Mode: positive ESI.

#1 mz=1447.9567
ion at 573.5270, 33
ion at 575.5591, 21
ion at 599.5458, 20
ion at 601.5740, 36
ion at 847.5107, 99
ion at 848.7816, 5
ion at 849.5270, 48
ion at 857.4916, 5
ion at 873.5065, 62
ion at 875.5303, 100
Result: Ion formula probably C79H142NaO17P2+. Another ion of the same compound would help confirm this. Some main peaks are unassigned, so the spectrum may be mixed. RT 64.0 min.

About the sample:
Source: Homo sapiens
MS platform: LTQ Orbitrap Velos
Treatment: pandemic H1N1 influenza virus (Cal04)
Time: 36 h
Method: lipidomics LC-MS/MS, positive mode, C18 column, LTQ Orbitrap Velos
Material: cultured lung cells, lipid extract
Extract: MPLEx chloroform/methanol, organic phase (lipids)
Strain: Calu-3
Data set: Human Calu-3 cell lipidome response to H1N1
